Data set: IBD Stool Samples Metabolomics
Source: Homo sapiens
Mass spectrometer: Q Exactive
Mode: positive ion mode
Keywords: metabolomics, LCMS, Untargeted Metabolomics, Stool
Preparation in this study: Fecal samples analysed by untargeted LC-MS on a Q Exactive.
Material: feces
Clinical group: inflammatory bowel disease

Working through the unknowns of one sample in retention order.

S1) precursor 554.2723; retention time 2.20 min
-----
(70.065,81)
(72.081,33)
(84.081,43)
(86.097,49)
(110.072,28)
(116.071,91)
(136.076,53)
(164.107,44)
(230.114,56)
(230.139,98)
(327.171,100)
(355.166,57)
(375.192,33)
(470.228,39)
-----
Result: Low-mass fragments fit 164.107 C10H14NO+, 136.076 C8H10NO+, 116.071 C5H10NO2+, 110.072 C5H8N3+, 86.097 C5H12N+, 84.081 C5H10N+, 72.081 C4H10N+, 70.065 C4H8N+. Possible markers: 136.076 (tyrosine immonium), 110.072 (histidine immonium), 86.097 (leucine or isoleucine immonium). No confident formula. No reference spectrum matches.

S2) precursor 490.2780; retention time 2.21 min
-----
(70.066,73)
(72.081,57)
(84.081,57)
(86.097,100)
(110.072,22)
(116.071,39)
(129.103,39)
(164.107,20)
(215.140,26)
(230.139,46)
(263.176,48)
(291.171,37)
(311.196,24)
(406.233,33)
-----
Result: Low-mass fragments fit 164.107 C10H14NO+, 129.103 C6H13N2O+, 116.071 C5H10NO2+, 110.072 C5H8N3+, 86.097 C5H12N+, 84.081 C5H10N+, 72.081 C4H10N+, 70.066 C4H8N+. Possible markers: 110.072 (histidine immonium), 86.097 (leucine or isoleucine immonium), 84.081 (lysine or pipecolate immonium). No confident formula. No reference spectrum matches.

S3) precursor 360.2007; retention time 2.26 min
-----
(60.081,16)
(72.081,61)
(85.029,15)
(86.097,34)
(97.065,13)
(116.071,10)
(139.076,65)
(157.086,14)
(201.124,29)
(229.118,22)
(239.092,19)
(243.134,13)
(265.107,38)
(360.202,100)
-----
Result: Low-mass fragments fit 157.086 C8H13O3+, 139.076 C8H11O2+, 116.071 C5H10NO2+, 97.065 C6H9O+, 86.097 C5H12N+, 85.029 C4H5O2+, 72.081 C4H10N+, 60.081 C3H10N+. Possible markers: 86.097 (leucine or isoleucine immonium), 85.029 (the acylcarnitine marker). Formula candidates: C17H30NO7+ 0.09. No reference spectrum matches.

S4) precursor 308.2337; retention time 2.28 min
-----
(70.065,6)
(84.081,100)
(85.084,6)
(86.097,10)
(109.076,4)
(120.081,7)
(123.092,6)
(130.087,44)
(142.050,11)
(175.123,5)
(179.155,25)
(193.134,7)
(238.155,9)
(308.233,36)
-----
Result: Low-mass fragments fit 130.087 C6H12NO2+, 123.092 C7H11N2+, 120.081 C8H10N+, 86.097 C5H12N+, 84.081 C5H10N+, 70.065 C4H8N+. Possible markers: 84.081 (lysine or pipecolate immonium). Formula candidates: C17H30N3O2+ 0.47. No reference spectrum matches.

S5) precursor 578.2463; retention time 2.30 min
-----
(70.066,73) (C4H8N+)
(116.071,100) (C5H10NO2+)
(130.066,43) (C9H8N+)
(159.092,23) (C10H11N2+)
(170.061,38) (C11H8NO+)
(196.061,36) (C9H10NO4+)
(210.092,54) (C14H12NO+)
(240.102,77) (C15H14NO2+)
(258.113,43) (C15H16NO3+)
(268.093,73) (C11H14N3O5+)
(274.108,21) (C15H16NO4+)
(284.103,21) (C15H14N3O3+)
(285.120,38) (C11H17N4O5+)
(303.134,30) (C16H19N2O4+)
-----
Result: Ion formula probably C26H36N5O10+.

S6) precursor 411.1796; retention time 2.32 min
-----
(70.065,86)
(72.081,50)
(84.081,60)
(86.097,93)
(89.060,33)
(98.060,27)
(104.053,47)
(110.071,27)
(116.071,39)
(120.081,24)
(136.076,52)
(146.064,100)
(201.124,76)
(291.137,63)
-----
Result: Low-mass fragments fit 136.076 C8H10NO+, 120.081 C8H10N+, 116.071 C5H10NO2+, 110.071 C5H8N3+, 98.060 C5H8NO+, 89.060 C4H9O2+, 86.097 C5H12N+, 84.081 C5H10N+, 72.081 C4H10N+, 70.065 C4H8N+. Possible markers: 136.076 (tyrosine immonium), 120.081 (phenylalanine immonium), 110.071 (histidine immonium). Formula candidates: C16H31N2O8S+ 0.10. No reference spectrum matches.

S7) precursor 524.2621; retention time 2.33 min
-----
(70.065,100) (C4H8N+)
(72.081,37) (C4H10N+)
(84.081,70) (C5H10N+)
(86.097,69) (C5H12N+)
(116.071,94) (C5H10NO2+)
(120.081,50) (C8H10N+)
(129.103,29) (C6H13N2O+)
(136.076,33) (C8H10NO+)
(198.113,29) (C10H16NO3+)
(249.087,42) (C12H13N2O4+)
(264.123,52) (C14H18NO4+)
(297.160,96) (C18H21N2O2+)
(325.155,61)
(345.181,53) (C19H25N2O4+)
-----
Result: Ion C25H38N3O9+, likely [M+H]+ of C25H37N3O9; structure open.
Chance of each structure for C25H37N3O9 [M+H]+: CC(C)C(NC(=O)C(Cc1ccccc1)NCC(=O)C(O)C(O)C(O)CO)C(=O)N1CCCC1C(=O)O (in silico), p=0.15; something else, p=0.85

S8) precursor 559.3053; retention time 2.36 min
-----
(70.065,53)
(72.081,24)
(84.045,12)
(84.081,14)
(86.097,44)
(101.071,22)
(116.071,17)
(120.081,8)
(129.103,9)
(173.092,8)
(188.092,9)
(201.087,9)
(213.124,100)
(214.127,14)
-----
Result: Low-mass fragments fit 173.092 C7H13N2O3+, 129.103 C6H13N2O+, 120.081 C8H10N+, 116.071 C5H10NO2+, 101.071 C4H9N2O+, 86.097 C5H12N+, 84.081 C5H10N+, 84.045 C4H6NO+, 72.081 C4H10N+, 70.065 C4H8N+. Possible markers: 86.097 (leucine or isoleucine immonium), 70.065 (proline immonium). No confident formula. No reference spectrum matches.

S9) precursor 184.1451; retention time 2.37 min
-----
(55.055,1)
(58.066,9) (C3H8N+)
(59.073,4)
(83.086,3) (C6H11+)
(84.960,1)
(100.112,12) (C6H14N+ loss of C3H4N2O)
(113.964,1)
(114.128,49) (C7H16N+ loss of C2H2N2O)
(115.131,4)
(138.092,6) (C8H12NO+ loss of CH6N2)
(155.088,2)
(156.150,12) (C8H18N3+ loss of CO)
(168.081,3)
(184.145,100) (precursor)
-----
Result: Ion formula probably C9H18N3O+.
Chance of each structure for C9H17N3O [M+H]+: CCCCCC1C(=O)N=C(N)N1C (in silico), p=0.12; something else, p=0.88

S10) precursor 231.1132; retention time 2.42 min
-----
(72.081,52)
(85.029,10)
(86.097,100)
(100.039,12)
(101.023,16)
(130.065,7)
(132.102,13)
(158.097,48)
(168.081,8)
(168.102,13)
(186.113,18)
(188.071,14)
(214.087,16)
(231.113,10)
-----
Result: Composition C13H15N2O2+; not identified further.

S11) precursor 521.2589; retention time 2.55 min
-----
(70.066,84) (C4H8N+)
(72.081,47) (C4H10N+)
(84.081,27) (C5H10N+)
(86.097,100) (C5H12N+)
(116.071,17) (C5H10NO2+)
(120.081,36) (C8H10N+)
(129.103,20) (C6H13N2O+)
(136.076,19) (C8H10NO+)
(197.129,12) (C10H17N2O2+)
(200.140,11) (C9H18N3O2+)
(213.124,11) (C10H17N2O3+)
(229.155,22) (C11H21N2O3+)
(326.208,11) (C16H28N3O4+)
(521.258,39) (precursor)
-----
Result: Ion formula probably C23H38N4NaO8+. Another ion of the same compound would help confirm this.

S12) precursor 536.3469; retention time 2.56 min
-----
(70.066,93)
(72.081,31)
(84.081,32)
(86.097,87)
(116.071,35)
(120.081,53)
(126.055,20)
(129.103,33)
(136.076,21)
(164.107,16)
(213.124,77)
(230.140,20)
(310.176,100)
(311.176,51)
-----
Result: Low-mass fragments fit 164.107 C10H14NO+, 136.076 C8H10NO+, 129.103 C6H13N2O+, 126.055 C6H8NO2+, 120.081 C8H10N+, 116.071 C5H10NO2+, 86.097 C5H12N+, 84.081 C5H10N+, 72.081 C4H10N+, 70.066 C4H8N+. Possible markers: 136.076 (tyrosine immonium), 120.081 (phenylalanine immonium), 86.097 (leucine or isoleucine immonium). No confident formula. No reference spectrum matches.

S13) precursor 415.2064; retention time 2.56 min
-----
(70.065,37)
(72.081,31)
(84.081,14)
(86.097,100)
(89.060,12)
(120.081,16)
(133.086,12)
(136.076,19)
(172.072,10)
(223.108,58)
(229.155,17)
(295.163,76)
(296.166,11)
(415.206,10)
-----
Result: Low-mass fragments fit 172.072 C6H10N3O3+, 136.076 C8H10NO+, 133.086 C6H13O3+, 120.081 C8H10N+, 89.060 C4H9O2+, 86.097 C5H12N+, 84.081 C5H10N+, 72.081 C4H10N+, 70.065 C4H8N+. Possible markers: 136.076 (tyrosine immonium), 120.081 (phenylalanine immonium), 86.097 (leucine or isoleucine immonium). No confident formula. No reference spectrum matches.

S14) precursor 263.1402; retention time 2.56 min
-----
(56.050,15) (C3H6N+)
(70.065,32) (C4H8N+)
(72.081,29) (C4H10N+)
(80.050,12) (C5H6N+)
(84.081,21) (C5H10N+)
(86.097,52) (C5H12N+)
(104.053,26)
(116.071,73) (C5H10NO2+)
(120.081,100) (C8H10N+)
(153.103,30) (C8H13N2O+)
(218.129,11)
(244.155,10)
(247.136,11)
(263.139,31) (precursor)
-----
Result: Ion formula probably C14H19N2O3+. Possibly formed in the source.

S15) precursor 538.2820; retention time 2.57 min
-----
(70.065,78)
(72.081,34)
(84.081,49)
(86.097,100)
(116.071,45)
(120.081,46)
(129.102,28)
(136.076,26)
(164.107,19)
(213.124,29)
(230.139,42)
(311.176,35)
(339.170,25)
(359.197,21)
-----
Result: Low-mass fragments fit 164.107 C10H14NO+, 136.076 C8H10NO+, 129.102 C6H13N2O+, 120.081 C8H10N+, 116.071 C5H10NO2+, 86.097 C5H12N+, 84.081 C5H10N+, 72.081 C4H10N+, 70.065 C4H8N+. Possible markers: 136.076 (tyrosine immonium), 120.081 (phenylalanine immonium), 86.097 (leucine or isoleucine immonium). No confident formula. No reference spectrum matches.
